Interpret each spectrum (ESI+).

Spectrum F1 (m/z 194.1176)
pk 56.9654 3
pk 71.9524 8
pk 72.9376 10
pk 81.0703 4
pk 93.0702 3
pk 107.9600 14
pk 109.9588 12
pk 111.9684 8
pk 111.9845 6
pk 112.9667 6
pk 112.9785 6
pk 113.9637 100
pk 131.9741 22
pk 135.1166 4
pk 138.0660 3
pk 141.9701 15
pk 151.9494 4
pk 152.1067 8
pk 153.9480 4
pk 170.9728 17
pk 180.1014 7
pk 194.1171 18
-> Best ion formula, uncertain: C11H16NO2+. Much of the strong signal is not assigned to this ion. Eluted at 35.3 min.

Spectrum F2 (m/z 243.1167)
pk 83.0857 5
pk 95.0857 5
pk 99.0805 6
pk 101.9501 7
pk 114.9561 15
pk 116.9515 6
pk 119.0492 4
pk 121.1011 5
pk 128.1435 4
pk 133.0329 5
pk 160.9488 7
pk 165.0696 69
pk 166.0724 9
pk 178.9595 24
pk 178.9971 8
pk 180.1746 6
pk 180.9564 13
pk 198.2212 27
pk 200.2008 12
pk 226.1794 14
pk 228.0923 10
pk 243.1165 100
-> Precursor loses C6H6 to 165.0696. Best ion formula, uncertain: C19H15+. Eluted at 35.4 min.

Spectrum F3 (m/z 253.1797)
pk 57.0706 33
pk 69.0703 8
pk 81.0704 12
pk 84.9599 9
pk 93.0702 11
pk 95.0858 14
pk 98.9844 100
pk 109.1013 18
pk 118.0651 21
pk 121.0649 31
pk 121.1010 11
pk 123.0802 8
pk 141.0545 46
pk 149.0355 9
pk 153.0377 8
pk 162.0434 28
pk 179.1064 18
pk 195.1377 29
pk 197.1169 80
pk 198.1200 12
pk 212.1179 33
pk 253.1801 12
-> Precursor loses C4H8 to 197.1169. C15H25O3+; most likely C15H24O3 as [M+H]+. No structure assigned. Confidence 0.91. Eluted at 35.4 min.

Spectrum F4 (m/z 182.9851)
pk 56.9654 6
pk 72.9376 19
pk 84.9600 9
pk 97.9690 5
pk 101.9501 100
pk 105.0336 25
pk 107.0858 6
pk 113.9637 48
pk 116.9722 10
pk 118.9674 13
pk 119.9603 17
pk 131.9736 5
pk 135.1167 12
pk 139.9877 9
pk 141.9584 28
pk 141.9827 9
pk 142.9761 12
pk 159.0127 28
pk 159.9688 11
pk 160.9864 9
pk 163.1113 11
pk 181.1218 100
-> Reads as inorganic or metal-containing ion. Confidence 0.80. Eluted at 35.4 min.

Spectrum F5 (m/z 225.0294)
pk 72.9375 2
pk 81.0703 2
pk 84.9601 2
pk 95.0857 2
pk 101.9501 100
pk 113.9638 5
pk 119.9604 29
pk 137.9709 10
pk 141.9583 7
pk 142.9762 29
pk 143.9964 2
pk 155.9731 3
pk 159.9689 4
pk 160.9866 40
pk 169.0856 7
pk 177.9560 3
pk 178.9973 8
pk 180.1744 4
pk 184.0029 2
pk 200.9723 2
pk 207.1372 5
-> Reads as inorganic or metal-containing ion. Confidence 0.80. Eluted at 35.3 min.

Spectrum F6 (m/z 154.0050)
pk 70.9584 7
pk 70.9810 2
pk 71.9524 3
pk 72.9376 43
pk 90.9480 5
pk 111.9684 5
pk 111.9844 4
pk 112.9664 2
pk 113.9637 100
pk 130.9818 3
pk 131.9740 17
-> Reads as inorganic or metal-containing ion. Confidence 0.80. Eluted at 35.4 min.

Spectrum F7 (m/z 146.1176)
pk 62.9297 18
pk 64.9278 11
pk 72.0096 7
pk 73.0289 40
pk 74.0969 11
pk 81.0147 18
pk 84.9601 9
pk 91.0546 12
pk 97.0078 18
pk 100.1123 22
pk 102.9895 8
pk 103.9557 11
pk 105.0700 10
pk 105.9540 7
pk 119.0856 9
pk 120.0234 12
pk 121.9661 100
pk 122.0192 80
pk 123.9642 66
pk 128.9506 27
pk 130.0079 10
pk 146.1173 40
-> Precursor loses CH2O2 to 100.1123. Best ion formula, uncertain: C7H16NO2+. Much of the strong signal is not assigned to this ion. Eluted at 35.3 min.

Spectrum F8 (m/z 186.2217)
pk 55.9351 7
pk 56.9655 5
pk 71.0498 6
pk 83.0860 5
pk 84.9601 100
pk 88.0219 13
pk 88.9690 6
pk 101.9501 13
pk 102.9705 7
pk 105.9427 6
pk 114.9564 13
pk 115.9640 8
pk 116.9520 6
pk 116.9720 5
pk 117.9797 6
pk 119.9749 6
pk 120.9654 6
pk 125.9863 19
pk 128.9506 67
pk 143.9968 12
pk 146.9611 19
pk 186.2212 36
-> Ion formula C12H28N+; adduct and structure open. Possibly formed in the source. Much of the strong signal is not assigned to this ion. Eluted at 35.3 min.

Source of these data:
Sample origin: Nelumbo nucifera
Mass spectrometer: Q Exactive
Study design: Lotus leaf (Nelumbinis Folium) was analysed by LC-MS/MS for a GNPS molecular networking workshop.
Method: Q Exactive
Material: leaf
Study: Workshop molecular network
Accession: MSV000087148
